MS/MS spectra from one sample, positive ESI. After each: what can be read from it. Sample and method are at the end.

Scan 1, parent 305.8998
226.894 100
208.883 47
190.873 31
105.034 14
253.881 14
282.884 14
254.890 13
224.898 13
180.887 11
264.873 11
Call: Reads as inorganic or metal-containing ion. (p = 0.80). Retention 12.2 min.

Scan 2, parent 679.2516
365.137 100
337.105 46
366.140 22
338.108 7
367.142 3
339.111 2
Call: Ranked ion formulas (unconfirmed): C40H39O10+ 0.08. Retention 12.1 min.

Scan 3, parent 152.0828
110.072 100 C5H8N3+ (loss of C2H2O)
124.088 83 C6H10N3+ (loss of CO)
109.076 54 C6H9N2+ (loss of HNCO)
96.082 47 C6H10N+ (loss of CN2O)
83.062 45 C4H7N2+ (loss of C3H3NO)
135.092 43
136.100 32
122.086 26
150.091 25
111.093 24
Call: Ion C7H10N3O+, likely [M+H]+ of C7H9N3O; structure open. (p = 0.89). Retention 12.1 min.
Possible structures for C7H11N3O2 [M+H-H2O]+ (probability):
1-Methyl-L-histidine, Cn1cnc(CC(N)C(=O)O)c1, p=17%
none of these, p=83%

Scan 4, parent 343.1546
163.076 100 C10H11O2+
105.034 97 C7H5O+
164.079 12
149.059 9 C9H9O2+
106.037 6
283.024 5
212.986 4
95.050 3
239.003 3
150.064 3
Call: Tentatively Di(propylene glycol) dibenzoate, CC(COCC(C)OC(=O)c1ccccc1)OC(=O)c1ccccc1 (C20H22O5, [M+H]+). (p = 0.60). Retention 12.5 min.
Possible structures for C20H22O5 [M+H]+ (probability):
Di(propylene glycol) dibenzoate, CC(COCC(C)OC(=O)c1ccccc1)OC(=O)c1ccccc1, p=60%
2-(2-benzoyloxypropoxy)propyl benzoate, CC(COC(=O)c1ccccc1)OCC(C)OC(=O)c1ccccc1, p=11%
3-(3-benzoyloxypropoxy)propyl benzoate, O=C(OCCCOCCCOC(=O)c1ccccc1)c1ccccc1, p=10%
2-(1-benzoyloxypropan-2-yloxy)propyl benzoate, CC(COC(=O)c1ccccc1)OC(C)COC(=O)c1ccccc1, p=9%
none of these, p=10%

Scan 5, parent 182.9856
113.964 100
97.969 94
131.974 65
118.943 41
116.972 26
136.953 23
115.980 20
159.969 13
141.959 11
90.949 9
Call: Reads as inorganic or metal-containing ion. (p = 0.80). Retention 12.3 min.

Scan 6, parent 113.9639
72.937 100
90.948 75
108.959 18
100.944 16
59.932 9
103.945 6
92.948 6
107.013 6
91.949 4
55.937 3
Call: Reads as inorganic or metal-containing ion. (p = 0.80). Retention 12.2 min.

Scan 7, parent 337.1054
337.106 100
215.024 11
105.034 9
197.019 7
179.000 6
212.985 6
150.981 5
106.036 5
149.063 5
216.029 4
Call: Best ion formula, uncertain: C18H18NaO5+. A better scan would help confirm this. Retention 12.3 min.

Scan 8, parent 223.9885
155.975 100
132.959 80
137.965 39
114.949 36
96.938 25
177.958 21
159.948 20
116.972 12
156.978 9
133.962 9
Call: Reads as inorganic or metal-containing ion. (p = 0.80). Retention 12.1 min.

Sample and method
Organism: Homo sapiens
Instrument: maXis
Study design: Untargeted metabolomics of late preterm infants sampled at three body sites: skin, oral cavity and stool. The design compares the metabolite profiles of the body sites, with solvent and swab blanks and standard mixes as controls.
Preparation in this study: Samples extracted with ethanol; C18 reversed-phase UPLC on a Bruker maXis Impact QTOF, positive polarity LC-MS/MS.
Material: feces
Method: C18 RP-UPLC maXis Impact positive mode
Clinical group: healthy late preterm infant
Keywords: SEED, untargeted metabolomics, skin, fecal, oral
